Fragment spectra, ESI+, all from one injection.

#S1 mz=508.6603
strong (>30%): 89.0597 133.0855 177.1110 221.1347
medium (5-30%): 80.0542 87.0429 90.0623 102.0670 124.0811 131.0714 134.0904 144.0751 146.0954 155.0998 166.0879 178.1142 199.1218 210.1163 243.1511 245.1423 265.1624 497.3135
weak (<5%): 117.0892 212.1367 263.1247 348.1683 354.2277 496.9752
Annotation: By mass alone: 146.0954 C10H12N+, 89.0597 C4H9O2+, 87.0429 C4H7O2+. It comes off at 226 s.

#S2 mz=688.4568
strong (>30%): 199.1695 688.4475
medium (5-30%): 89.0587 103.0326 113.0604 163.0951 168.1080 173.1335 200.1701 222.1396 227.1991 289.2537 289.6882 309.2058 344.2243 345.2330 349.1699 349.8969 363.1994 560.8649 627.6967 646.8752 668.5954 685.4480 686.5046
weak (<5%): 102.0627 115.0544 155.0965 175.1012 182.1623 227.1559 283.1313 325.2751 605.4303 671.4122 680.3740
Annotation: By mass alone: 113.0604 C6H9O2+, 89.0587 C4H9O2+. It comes off at 339 s.

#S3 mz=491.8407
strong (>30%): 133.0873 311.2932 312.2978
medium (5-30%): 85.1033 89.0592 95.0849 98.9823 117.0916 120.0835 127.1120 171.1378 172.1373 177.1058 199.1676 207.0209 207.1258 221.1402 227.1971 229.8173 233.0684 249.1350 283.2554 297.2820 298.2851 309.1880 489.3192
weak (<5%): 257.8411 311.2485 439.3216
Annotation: By mass alone: 127.1120 C8H15O+, 117.0916 C6H13O2+, 95.0849 C7H11+, 89.0592 C4H9O2+. It comes off at 473 s.

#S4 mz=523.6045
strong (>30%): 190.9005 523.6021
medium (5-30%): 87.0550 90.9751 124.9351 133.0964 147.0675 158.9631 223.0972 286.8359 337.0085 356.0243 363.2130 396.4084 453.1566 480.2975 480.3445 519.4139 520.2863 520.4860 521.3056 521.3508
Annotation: By mass alone: 133.0964 C5H13N2O2+, 87.0550 C3H7N2O+. It comes off at 616 s.

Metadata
Source: Homo sapiens
MS platform: maXis impact HD
Study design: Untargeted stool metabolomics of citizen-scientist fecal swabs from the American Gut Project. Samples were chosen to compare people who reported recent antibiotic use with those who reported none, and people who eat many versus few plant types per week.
Extract: 90% ethanol-water
Method: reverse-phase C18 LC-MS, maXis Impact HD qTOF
Material: stool (fecal swab)
Study: American Gut Phase 1 - Metabolomics
